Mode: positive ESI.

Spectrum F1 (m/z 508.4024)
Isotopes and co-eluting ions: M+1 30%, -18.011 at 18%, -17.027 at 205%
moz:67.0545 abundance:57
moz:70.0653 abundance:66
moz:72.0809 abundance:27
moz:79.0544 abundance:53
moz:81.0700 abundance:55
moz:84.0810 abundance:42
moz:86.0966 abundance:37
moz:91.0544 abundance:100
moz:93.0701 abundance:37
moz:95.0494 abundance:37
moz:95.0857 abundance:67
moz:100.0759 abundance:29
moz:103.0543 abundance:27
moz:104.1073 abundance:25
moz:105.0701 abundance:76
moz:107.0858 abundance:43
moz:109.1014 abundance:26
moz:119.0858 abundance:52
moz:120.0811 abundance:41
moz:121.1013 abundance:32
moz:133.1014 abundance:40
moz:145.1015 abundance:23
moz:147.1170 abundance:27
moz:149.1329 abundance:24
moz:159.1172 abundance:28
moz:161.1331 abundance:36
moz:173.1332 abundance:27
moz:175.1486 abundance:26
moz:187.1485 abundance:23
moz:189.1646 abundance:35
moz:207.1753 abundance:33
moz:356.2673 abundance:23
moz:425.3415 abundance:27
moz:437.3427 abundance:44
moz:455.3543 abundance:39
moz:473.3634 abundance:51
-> Fragments with one fitting formula: 173.1332 C13H17+, 161.1331 C12H17+, 159.1172 C12H15+, 149.1329 C11H17+, 147.1170 C11H15+, 145.1015 C11H13+, 133.1014 C10H13+, 121.1013 C9H13+, 120.0811 C8H10N+, 119.0858 C9H11+, 109.1014 C8H13+, 107.0858 C8H11+, 105.0701 C8H9+, 104.1073 C5H14NO+, 103.0543 C8H7+, 100.0759 C5H10NO+, 95.0857 C7H11+, 95.0494 C6H7O+, 93.0701 C7H9+, 91.0544 C7H7+, 86.0966 C5H12N+, 84.0810 C5H10N+, 81.0700 C6H9+, 79.0544 C6H7+, 72.0809 C4H10N+, 70.0653 C4H8N+, 67.0545 C5H7+. tR 5.7 min. Energy setting: 53.

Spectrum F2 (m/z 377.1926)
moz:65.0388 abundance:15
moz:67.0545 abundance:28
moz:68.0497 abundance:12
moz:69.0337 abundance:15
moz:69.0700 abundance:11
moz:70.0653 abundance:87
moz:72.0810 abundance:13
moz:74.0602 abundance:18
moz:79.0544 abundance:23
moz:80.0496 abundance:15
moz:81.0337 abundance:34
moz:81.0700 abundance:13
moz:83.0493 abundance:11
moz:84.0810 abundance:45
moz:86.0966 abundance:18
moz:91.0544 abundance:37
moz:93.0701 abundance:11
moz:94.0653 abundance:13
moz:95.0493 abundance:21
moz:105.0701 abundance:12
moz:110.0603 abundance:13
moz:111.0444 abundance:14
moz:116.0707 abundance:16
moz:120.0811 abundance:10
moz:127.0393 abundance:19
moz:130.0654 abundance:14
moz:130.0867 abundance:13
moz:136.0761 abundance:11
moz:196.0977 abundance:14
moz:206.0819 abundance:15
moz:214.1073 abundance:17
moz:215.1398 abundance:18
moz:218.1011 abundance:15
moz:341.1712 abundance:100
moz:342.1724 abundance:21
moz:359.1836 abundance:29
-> Ion formula probably C16H29N2O8+. This spectrum alone may not be enough to confirm it. (p = 0.82) The spectrum may be mixed. tR 5.6 min. Energy setting: 53.
Peak formulas, by exact mass: 65.0388 C5H5+; 67.0545 C5H7+; 68.0497 C4H6N+; 69.0337 C4H5O+; 69.0700 C5H9+; 70.0653 C4H8N+; 72.0810 C4H10N+; 74.0602 C3H8NO+; 79.0544 C6H7+; 80.0496 C5H6N+; 81.0337 C5H5O+; 81.0700 C6H9+; 83.0493 C5H7O+; 84.0810 C5H10N+; 86.0966 C5H12N+; 91.0544 C7H7+; 93.0701 C7H9+; 94.0653 C6H8N+; 95.0493 C6H7O+; 105.0701 C8H9+; 110.0603 C6H8NO+; 111.0444 C6H7O2+; 116.0707 C5H10NO2+; 120.0811 C8H10N+; 127.0393 C6H7O3+; 130.0654 C9H8N+; 130.0867 C6H12NO2+; 136.0761 C8H10NO+; 196.0977 C10H14NO3+; 206.0819 C11H12NO3+; 214.1073 C10H16NO4+; 215.1398 C10H19N2O3+; 341.1712 C16H25N2O6+ (2 H2O lost)

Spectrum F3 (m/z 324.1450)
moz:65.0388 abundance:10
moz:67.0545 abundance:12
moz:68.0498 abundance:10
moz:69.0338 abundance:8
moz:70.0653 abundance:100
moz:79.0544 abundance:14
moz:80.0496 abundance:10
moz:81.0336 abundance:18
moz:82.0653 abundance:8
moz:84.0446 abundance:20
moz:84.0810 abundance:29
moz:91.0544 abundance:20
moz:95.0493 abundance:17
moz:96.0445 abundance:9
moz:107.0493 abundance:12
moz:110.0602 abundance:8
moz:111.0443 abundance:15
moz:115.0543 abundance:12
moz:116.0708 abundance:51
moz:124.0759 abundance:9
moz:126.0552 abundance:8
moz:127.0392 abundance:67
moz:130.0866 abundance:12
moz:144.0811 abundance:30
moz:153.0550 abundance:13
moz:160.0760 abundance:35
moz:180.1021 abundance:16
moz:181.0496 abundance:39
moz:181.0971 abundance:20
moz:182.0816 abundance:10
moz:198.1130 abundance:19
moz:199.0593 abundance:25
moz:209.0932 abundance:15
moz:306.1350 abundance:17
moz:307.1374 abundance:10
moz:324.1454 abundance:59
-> Ion formula probably C16H22NO6+. This ion alone may not settle the call. (p = 0.76) The spectrum may be mixed. tR 5.7 min. Energy setting: 53.
Peak formulas, by exact mass: 65.0388 C5H5+; 67.0545 C5H7+; 68.0498 C4H6N+; 69.0338 C4H5O+; 70.0653 C4H8N+; 79.0544 C6H7+; 80.0496 C5H6N+; 81.0336 C5H5O+; 82.0653 C5H8N+; 84.0446 C4H6NO+; 84.0810 C5H10N+; 91.0544 C7H7+; 95.0493 C6H7O+; 96.0445 C5H6NO+; 107.0493 C7H7O+; 110.0602 C6H8NO+; 111.0443 C6H7O2+; 115.0543 C9H7+; 116.0708 C5H10NO2+; 124.0759 C7H10NO+; 126.0552 C6H8NO2+; 127.0392 C6H7O3+; 130.0866 C6H12NO2+; 144.0811 C10H10N+; 153.0550 C8H9O3+; 160.0760 C10H10NO+; 180.1021 C10H14NO2+; 181.0496 C9H9O4+; 182.0816 C9H12NO3+; 198.1130 C10H16NO3+; 306.1350 C16H20NO5+ (H2O lost); 324.1454 C16H22NO6+ precursor

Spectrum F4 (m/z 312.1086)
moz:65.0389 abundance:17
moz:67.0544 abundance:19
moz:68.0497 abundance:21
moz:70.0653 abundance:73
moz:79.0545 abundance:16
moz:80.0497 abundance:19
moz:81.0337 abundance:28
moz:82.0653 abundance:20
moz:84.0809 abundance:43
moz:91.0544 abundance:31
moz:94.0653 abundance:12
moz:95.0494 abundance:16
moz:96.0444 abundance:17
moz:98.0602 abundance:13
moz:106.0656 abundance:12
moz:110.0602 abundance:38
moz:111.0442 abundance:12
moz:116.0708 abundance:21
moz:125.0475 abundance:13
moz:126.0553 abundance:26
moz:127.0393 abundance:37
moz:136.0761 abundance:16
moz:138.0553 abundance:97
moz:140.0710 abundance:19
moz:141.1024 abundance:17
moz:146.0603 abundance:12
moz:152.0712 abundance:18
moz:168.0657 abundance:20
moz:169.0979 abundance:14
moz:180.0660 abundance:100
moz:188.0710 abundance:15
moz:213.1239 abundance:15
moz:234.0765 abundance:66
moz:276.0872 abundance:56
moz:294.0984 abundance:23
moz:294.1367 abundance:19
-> Likely formula C14H17NO7 ([M+H]+, ion C14H18NO7+). (p = 0.77) The spectrum may be mixed. tR 5.7 min. Energy setting: 53.
Peak formulas, by exact mass: 65.0389 C5H5+; 67.0544 C5H7+; 68.0497 C4H6N+; 70.0653 C4H8N+; 79.0545 C6H7+; 80.0497 C5H6N+; 81.0337 C5H5O+; 82.0653 C5H8N+; 84.0809 C5H10N+; 91.0544 C7H7+; 94.0653 C6H8N+; 95.0494 C6H7O+; 96.0444 C5H6NO+; 98.0602 C5H8NO+; 106.0656 C7H8N+; 110.0602 C6H8NO+; 111.0442 C6H7O2+; 116.0708 C5H10NO2+; 125.0475 C6H7NO2+•; 126.0553 C6H8NO2+; 127.0393 C6H7O3+; 136.0761 C8H10NO+; 138.0553 C7H8NO2+; 140.0710 C7H10NO2+; 146.0603 C9H8NO+; 152.0712 C8H10NO2+; 168.0657 C8H10NO3+; 180.0660 C9H10NO3+; 188.0710 C11H10NO2+; 234.0765 C12H12NO4+ (C2H6O3 lost); 276.0872 C14H14NO5+ (2 H2O lost); 294.0984 C14H16NO6+ (H2O lost)

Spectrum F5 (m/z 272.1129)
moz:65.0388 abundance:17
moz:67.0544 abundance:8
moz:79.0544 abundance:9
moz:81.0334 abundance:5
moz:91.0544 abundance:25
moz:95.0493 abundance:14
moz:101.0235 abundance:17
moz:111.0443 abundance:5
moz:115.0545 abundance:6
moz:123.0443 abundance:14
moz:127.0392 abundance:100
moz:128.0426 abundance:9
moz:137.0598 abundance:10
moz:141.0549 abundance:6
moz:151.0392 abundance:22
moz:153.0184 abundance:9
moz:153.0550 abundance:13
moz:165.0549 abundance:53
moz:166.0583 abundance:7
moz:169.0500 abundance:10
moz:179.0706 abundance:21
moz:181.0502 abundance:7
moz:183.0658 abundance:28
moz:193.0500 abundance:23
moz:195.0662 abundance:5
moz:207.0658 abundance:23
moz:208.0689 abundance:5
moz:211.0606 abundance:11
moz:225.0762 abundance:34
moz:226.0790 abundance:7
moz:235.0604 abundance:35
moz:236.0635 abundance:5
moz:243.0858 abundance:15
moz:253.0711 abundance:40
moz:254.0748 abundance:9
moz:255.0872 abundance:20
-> Candidate ion formulas, none certain: C12H18NO6+, score 0.87. Under C12H18NO6+: fragments: 255.0872 C12H15O6+, 243.0858 C11H15O6+, 225.0762 C11H13O5+, 211.0606 C10H11O5+, 207.0658 C11H11O4+, 195.0662 C10H11O4+, 193.0500 C10H9O4+, 183.0658 C9H11O4+, 181.0502 C9H9O4+, 179.0706 C10H11O3+, 169.0500 C8H9O4+, 165.0549 C9H9O3+, 153.0550 C8H9O3+, 153.0184 C7H5O4+, 151.0392 C8H7O3+, 141.0549 C7H9O3+, 137.0598 C8H9O2+, 127.0392 C6H7O3+, 123.0443 C7H7O2+, 115.0545 C9H7+, 111.0443 C6H7O2+, 101.0235 C4H5O3+, 95.0493 C6H7O+, 91.0544 C7H7+, 81.0334 C5H5O+, 79.0544 C6H7+, 67.0544 C5H7+, 65.0388 C5H5+. The spectrum may be mixed. tR 5.7 min. Energy setting: 53.

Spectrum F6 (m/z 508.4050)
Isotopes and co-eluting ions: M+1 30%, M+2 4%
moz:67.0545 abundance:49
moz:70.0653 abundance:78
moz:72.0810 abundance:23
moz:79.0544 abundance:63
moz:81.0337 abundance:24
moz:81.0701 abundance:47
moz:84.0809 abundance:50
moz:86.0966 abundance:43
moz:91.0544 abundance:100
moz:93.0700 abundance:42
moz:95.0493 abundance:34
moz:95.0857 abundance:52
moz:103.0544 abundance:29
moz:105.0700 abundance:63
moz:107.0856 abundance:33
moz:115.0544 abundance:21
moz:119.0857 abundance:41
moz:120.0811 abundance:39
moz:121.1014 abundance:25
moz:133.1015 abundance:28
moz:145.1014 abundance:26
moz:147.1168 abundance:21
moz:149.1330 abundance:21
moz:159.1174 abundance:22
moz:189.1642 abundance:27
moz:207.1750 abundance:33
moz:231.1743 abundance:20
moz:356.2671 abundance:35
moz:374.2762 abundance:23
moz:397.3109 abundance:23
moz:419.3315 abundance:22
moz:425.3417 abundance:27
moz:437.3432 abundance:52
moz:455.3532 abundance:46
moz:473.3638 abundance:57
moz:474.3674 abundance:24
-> Fragments with one fitting formula: 159.1174 C12H15+, 149.1330 C11H17+, 147.1168 C11H15+, 145.1014 C11H13+, 133.1015 C10H13+, 121.1014 C9H13+, 120.0811 C8H10N+, 119.0857 C9H11+, 115.0544 C9H7+, 107.0856 C8H11+, 105.0700 C8H9+, 103.0544 C8H7+, 95.0857 C7H11+, 95.0493 C6H7O+, 93.0700 C7H9+, 91.0544 C7H7+, 86.0966 C5H12N+, 84.0809 C5H10N+, 81.0701 C6H9+, 81.0337 C5H5O+, 79.0544 C6H7+, 72.0810 C4H10N+, 70.0653 C4H8N+, 67.0545 C5H7+. tR 5.7 min. Energy setting: 53.

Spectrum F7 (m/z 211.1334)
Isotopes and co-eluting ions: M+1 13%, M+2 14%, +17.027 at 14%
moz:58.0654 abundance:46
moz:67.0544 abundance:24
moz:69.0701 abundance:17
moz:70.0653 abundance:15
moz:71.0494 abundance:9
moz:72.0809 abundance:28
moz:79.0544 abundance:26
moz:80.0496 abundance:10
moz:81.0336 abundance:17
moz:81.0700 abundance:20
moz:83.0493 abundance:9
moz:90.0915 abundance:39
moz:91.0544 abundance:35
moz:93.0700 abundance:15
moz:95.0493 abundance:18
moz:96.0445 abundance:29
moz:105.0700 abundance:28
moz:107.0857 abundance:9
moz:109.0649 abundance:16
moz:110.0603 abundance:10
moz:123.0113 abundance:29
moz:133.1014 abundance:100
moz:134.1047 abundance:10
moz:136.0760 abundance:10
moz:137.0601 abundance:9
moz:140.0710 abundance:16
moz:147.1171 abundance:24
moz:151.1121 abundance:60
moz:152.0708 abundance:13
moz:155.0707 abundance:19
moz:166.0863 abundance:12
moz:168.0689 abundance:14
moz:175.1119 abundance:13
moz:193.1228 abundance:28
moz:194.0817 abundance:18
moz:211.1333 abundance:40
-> Losses from the precursor: H2O to 193.1228, C4H8 to 155.0707, C2H4O2 to 151.1121, CH2O2 + H2O to 147.1171. Fragments with one fitting formula: 155.0707 C8H11O3+, 152.0708 C8H10NO2+, 151.1121 C10H15O+, 147.1171 C11H15+, 140.0710 C7H10NO2+, 137.0601 C8H9O2+, 136.0760 C8H10NO+, 133.1014 C10H13+, 109.0649 C7H9O+, 107.0857 C8H11+, 105.0700 C8H9+, 95.0493 C6H7O+, 93.0700 C7H9+, 91.0544 C7H7+, 90.0915 C4H12NO+, 83.0493 C5H7O+, 81.0700 C6H9+, 81.0336 C5H5O+, 79.0544 C6H7+, 72.0809 C4H10N+, 71.0494 C4H7O+, 69.0701 C5H9+, 67.0544 C5H7+, 58.0654 C3H8N+. tR 5.7 min. Energy setting: 53.

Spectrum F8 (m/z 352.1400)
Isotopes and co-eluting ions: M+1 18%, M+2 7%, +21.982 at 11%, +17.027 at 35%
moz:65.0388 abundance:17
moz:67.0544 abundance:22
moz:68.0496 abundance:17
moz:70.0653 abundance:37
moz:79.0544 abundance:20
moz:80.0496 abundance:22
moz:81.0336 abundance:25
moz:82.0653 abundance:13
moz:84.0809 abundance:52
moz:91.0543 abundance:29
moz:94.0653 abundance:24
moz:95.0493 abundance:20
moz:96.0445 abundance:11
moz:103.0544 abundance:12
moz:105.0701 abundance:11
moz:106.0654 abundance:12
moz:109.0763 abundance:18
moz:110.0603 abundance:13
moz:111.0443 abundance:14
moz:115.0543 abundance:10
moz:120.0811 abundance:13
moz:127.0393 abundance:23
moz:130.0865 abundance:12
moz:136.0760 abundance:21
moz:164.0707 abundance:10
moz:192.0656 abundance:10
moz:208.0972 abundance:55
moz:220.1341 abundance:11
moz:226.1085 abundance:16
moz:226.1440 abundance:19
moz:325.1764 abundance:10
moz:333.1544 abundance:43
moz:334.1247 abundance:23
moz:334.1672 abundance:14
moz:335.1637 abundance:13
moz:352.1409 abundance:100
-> Fragments with one fitting formula: 136.0760 C8H10NO+, 130.0865 C6H12NO2+, 127.0393 C6H7O3+, 120.0811 C8H10N+, 115.0543 C9H7+, 111.0443 C6H7O2+, 110.0603 C6H8NO+, 109.0763 C6H9N2+, 106.0654 C7H8N+, 105.0701 C8H9+, 103.0544 C8H7+, 96.0445 C5H6NO+, 95.0493 C6H7O+, 94.0653 C6H8N+, 91.0543 C7H7+, 84.0809 C5H10N+, 82.0653 C5H8N+, 81.0336 C5H5O+, 80.0496 C5H6N+, 79.0544 C6H7+, 70.0653 C4H8N+, 68.0496 C4H6N+, 67.0544 C5H7+, 65.0388 C5H5+. tR 5.6 min. Energy setting: 53.

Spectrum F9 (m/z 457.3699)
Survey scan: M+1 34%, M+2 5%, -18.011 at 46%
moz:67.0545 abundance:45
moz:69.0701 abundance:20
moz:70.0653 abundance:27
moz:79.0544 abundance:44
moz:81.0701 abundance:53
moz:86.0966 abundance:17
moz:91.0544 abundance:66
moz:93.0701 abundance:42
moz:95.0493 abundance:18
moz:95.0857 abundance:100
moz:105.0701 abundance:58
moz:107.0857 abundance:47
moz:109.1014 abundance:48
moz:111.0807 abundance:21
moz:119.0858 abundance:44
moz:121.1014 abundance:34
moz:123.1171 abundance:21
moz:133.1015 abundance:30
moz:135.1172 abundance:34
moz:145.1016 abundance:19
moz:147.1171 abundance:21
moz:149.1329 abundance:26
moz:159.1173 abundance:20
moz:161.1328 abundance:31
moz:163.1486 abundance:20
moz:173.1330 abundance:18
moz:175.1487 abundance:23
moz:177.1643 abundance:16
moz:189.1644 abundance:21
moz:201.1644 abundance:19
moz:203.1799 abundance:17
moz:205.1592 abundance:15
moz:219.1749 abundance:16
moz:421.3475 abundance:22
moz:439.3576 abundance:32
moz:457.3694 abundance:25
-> Losses from the precursor: 2 H2O to 421.3475. Fragments with one fitting formula: 173.1330 C13H17+, 163.1486 C12H19+, 161.1328 C12H17+, 159.1173 C12H15+, 149.1329 C11H17+, 147.1171 C11H15+, 145.1016 C11H13+, 135.1172 C10H15+, 133.1015 C10H13+, 123.1171 C9H15+, 121.1014 C9H13+, 119.0858 C9H11+, 111.0807 C7H11O+, 109.1014 C8H13+, 107.0857 C8H11+, 105.0701 C8H9+, 95.0857 C7H11+, 95.0493 C6H7O+, 93.0701 C7H9+, 91.0544 C7H7+, 86.0966 C5H12N+, 81.0701 C6H9+, 79.0544 C6H7+, 70.0653 C4H8N+, 69.0701 C5H9+, 67.0545 C5H7+. tR 5.6 min. Energy setting: 53.

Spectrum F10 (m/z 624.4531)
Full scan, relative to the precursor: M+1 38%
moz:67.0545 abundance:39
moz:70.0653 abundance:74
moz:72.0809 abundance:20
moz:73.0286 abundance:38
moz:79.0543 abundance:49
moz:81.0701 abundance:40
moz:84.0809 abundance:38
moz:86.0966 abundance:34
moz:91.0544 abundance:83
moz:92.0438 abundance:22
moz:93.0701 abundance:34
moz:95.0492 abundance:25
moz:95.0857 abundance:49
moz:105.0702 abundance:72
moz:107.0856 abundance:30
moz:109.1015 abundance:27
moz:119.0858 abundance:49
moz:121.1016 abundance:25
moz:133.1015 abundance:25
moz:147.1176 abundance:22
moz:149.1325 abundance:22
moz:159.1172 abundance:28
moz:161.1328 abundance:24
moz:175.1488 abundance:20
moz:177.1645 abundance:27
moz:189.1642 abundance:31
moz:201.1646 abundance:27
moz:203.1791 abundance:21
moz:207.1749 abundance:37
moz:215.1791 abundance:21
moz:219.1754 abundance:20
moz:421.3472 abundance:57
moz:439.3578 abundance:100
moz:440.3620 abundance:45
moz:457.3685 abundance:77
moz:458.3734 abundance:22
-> Fragments with one fitting formula: 161.1328 C12H17+, 159.1172 C12H15+, 149.1325 C11H17+, 147.1176 C11H15+, 133.1015 C10H13+, 121.1016 C9H13+, 119.0858 C9H11+, 109.1015 C8H13+, 107.0856 C8H11+, 105.0702 C8H9+, 95.0857 C7H11+, 95.0492 C6H7O+, 93.0701 C7H9+, 91.0544 C7H7+, 86.0966 C5H12N+, 84.0809 C5H10N+, 81.0701 C6H9+, 79.0543 C6H7+, 73.0286 C3H5O2+, 72.0809 C4H10N+, 70.0653 C4H8N+, 67.0545 C5H7+. tR 5.6 min. Energy setting: 53.

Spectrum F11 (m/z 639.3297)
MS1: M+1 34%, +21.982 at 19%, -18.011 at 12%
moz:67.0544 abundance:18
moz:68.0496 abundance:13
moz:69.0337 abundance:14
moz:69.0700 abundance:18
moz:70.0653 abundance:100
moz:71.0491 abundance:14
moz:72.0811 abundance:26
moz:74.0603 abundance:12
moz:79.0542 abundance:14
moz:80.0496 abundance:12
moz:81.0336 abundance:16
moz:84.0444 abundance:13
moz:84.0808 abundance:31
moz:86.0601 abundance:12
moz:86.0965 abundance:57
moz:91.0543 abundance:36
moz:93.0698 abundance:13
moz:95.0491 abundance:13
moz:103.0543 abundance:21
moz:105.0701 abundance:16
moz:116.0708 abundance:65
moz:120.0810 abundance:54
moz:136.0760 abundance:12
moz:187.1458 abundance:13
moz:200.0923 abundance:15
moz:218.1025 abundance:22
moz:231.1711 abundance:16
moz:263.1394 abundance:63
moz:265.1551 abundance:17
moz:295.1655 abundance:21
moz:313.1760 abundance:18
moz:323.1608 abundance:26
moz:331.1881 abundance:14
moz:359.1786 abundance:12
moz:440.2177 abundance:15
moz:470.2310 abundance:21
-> Fragments with one fitting formula: 136.0760 C8H10NO+, 120.0810 C8H10N+, 116.0708 C5H10NO2+, 105.0701 C8H9+, 103.0543 C8H7+, 95.0491 C6H7O+, 93.0698 C7H9+, 91.0543 C7H7+, 86.0965 C5H12N+, 86.0601 C4H8NO+, 84.0808 C5H10N+, 84.0444 C4H6NO+, 81.0336 C5H5O+, 80.0496 C5H6N+, 79.0542 C6H7+, 74.0603 C3H8NO+, 72.0811 C4H10N+, 71.0491 C4H7O+, 70.0653 C4H8N+, 69.0700 C5H9+, 69.0337 C4H5O+, 68.0496 C4H6N+, 67.0544 C5H7+. Candidate ion formulas, none certain: C35H47N2O9+, score 0.11. tR 5.7 min. Energy setting: 53.

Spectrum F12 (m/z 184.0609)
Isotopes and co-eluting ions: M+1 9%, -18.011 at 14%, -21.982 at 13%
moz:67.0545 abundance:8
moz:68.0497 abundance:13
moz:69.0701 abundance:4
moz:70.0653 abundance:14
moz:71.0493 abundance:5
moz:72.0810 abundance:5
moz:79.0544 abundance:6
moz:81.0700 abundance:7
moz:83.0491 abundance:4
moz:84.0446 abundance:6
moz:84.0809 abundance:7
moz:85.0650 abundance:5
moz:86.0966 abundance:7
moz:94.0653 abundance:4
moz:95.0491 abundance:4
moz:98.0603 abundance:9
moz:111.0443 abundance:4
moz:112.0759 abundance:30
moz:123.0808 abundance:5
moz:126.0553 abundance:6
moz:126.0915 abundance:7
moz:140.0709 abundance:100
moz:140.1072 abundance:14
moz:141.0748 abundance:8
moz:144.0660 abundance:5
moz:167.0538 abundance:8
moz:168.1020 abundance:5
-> Ion formula probably C8H10NO4+. (p = 0.69). tR 5.7 min. Energy setting: 53.
Peak formulas, by exact mass: 67.0545 C5H7+; 68.0497 C4H6N+; 69.0701 C5H9+; 70.0653 C4H8N+; 71.0493 C4H7O+; 79.0544 C6H7+; 81.0700 C6H9+; 83.0491 C5H7O+; 84.0446 C4H6NO+; 84.0809 C5H10N+ (C3O4 lost); 85.0650 C5H9O+ (C3HNO3 lost); 94.0653 C6H8N+ (C2H2O4 lost); 95.0491 C6H7O+ (C2H3NO3 lost); 98.0603 C5H8NO+ (C3H2O3 lost); 111.0443 C6H7O2+ (C2H3NO2 lost); 112.0759 C6H10NO+ (C2O3 lost); 126.0553 C6H8NO2+ (C2H2O2 lost); 140.0709 C7H10NO2+ (CO2 lost)

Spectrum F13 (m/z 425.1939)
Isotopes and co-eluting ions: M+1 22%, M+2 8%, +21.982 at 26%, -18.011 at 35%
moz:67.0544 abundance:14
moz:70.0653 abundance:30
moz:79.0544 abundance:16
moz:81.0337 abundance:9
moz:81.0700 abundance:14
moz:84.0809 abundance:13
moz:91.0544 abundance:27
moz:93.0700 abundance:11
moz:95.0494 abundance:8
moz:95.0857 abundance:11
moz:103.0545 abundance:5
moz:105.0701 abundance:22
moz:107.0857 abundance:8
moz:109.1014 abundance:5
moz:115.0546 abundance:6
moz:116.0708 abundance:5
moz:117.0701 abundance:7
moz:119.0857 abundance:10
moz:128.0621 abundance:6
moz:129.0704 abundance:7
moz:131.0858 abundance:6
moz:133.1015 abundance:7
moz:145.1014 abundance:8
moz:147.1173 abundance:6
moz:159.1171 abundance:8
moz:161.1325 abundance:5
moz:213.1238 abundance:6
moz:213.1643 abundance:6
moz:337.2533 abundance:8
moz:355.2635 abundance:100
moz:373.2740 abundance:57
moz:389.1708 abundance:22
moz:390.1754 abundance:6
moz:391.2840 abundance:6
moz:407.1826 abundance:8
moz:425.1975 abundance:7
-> Fragments with one fitting formula: 159.1171 C12H15+, 147.1173 C11H15+, 145.1014 C11H13+, 133.1015 C10H13+, 131.0858 C10H11+, 129.0704 C10H9+, 119.0857 C9H11+, 117.0701 C9H9+, 115.0546 C9H7+, 107.0857 C8H11+, 105.0701 C8H9+, 95.0857 C7H11+, 95.0494 C6H7O+, 93.0700 C7H9+, 91.0544 C7H7+, 84.0809 C5H10N+, 81.0700 C6H9+, 81.0337 C5H5O+, 79.0544 C6H7+, 70.0653 C4H8N+, 67.0544 C5H7+. tR 5.7 min. Energy setting: 53.

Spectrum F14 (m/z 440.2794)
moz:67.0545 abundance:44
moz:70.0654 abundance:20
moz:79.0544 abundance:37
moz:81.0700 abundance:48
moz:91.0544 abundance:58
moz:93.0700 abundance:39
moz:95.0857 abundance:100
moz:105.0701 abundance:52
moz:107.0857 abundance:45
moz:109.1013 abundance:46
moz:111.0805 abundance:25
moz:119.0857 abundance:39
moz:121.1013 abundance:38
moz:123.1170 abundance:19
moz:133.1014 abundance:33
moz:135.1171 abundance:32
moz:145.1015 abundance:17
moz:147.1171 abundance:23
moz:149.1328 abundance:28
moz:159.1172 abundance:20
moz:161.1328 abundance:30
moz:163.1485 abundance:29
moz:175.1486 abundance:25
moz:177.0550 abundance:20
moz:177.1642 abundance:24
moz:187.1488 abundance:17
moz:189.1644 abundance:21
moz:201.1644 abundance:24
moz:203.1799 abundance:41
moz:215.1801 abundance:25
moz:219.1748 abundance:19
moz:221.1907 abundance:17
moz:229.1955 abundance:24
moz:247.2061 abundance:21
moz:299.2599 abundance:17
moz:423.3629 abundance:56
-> Fragments with one fitting formula: 163.1485 C12H19+, 161.1328 C12H17+, 159.1172 C12H15+, 149.1328 C11H17+, 147.1171 C11H15+, 145.1015 C11H13+, 135.1171 C10H15+, 133.1014 C10H13+, 123.1170 C9H15+, 121.1013 C9H13+, 119.0857 C9H11+, 111.0805 C7H11O+, 109.1013 C8H13+, 107.0857 C8H11+, 105.0701 C8H9+, 95.0857 C7H11+, 93.0700 C7H9+, 91.0544 C7H7+, 81.0700 C6H9+, 79.0544 C6H7+, 70.0654 C4H8N+, 67.0545 C5H7+. The spectrum may be mixed. tR 5.7 min. Energy setting: 53.

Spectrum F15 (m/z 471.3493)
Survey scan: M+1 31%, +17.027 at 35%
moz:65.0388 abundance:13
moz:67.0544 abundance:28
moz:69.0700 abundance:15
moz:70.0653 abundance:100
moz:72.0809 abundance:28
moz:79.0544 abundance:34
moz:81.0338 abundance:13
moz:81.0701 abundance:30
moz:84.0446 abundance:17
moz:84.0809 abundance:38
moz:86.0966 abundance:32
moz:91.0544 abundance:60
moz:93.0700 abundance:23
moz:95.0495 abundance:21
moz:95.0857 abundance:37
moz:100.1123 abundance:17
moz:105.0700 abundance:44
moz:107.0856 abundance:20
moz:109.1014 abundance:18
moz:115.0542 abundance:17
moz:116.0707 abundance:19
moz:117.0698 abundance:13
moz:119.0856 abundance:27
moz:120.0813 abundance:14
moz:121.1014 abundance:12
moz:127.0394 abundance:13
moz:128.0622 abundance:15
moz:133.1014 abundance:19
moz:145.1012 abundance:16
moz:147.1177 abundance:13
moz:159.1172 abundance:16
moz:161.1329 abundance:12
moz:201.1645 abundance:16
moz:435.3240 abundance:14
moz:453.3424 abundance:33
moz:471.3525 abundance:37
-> Fragments with one fitting formula: 161.1329 C12H17+, 159.1172 C12H15+, 145.1012 C11H13+, 133.1014 C10H13+, 127.0394 C6H7O3+, 121.1014 C9H13+, 120.0813 C8H10N+, 119.0856 C9H11+, 117.0698 C9H9+, 116.0707 C5H10NO2+, 115.0542 C9H7+, 109.1014 C8H13+, 107.0856 C8H11+, 105.0700 C8H9+, 100.1123 C6H14N+, 95.0857 C7H11+, 95.0495 C6H7O+, 93.0700 C7H9+, 91.0544 C7H7+, 86.0966 C5H12N+, 84.0809 C5H10N+, 84.0446 C4H6NO+, 81.0701 C6H9+, 81.0338 C5H5O+, 79.0544 C6H7+, 72.0809 C4H10N+, 70.0653 C4H8N+, 69.0700 C5H9+, 67.0544 C5H7+, 65.0388 C5H5+. tR 5.6 min. Energy setting: 53.

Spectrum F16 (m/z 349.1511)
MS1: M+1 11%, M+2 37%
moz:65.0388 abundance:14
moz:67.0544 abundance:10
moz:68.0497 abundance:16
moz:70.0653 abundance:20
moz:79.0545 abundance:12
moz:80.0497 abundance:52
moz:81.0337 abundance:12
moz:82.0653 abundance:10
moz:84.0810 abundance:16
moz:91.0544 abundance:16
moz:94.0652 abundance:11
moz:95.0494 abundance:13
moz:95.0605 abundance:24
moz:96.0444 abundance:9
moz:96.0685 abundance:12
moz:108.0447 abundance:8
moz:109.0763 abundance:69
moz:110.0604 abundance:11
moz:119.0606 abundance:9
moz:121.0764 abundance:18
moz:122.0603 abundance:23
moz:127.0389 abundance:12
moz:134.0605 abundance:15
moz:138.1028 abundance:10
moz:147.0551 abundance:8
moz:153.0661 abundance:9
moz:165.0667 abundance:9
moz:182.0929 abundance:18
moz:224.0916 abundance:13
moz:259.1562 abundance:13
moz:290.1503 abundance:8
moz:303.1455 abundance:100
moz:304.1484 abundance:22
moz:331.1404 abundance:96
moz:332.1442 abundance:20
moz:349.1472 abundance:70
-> Losses from the precursor: H2O to 331.1404, CH2O2 to 303.1455. Candidate ion formulas, none certain: C16H21N4O5+, score 0.86. The first would be C16H20N4O5 as [M+H]+. Under C16H21N4O5+: assigned ions: 331.1404 C16H19N4O4+, 303.1455 C15H19N4O3+, 290.1503 C15H20N3O3+, 259.1562 C14H19N4O+, 224.0916 C11H14NO4+, 182.0929 C8H12N3O2+, 165.0667 C8H9N2O2+, 153.0661 C7H9N2O2+, 147.0551 C8H7N2O+, 138.1028 C7H12N3+, 134.0605 C8H8NO+, 127.0389 C6H7O3+, 122.0603 C7H8NO+, 121.0764 C7H9N2+, 119.0606 C7H7N2+, 110.0604 C6H8NO+, 109.0763 C6H9N2+, 108.0447 C6H6NO+, 96.0444 C5H6NO+, 95.0605 C5H7N2+, 95.0494 C6H7O+, 94.0652 C6H8N+, 91.0544 C7H7+, 84.0810 C5H10N+, 82.0653 C5H8N+, 81.0337 C5H5O+, 80.0497 C5H6N+, 79.0545 C6H7+, 70.0653 C4H8N+, 68.0497 C4H6N+, 67.0544 C5H7+, 65.0388 C5H5+. tR 5.6 min. Energy setting: 53.

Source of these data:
Species named by the depositors: Mus musculus
MS platform: Thermo Q Exactive Orbitrap
Sample: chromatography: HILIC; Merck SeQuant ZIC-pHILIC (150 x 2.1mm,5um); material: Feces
Data set: Human to mouse microbiota transfer model demonstrates disease-modifying effects of the short-chain fatty acid biotherapy modified microbiota
Accession: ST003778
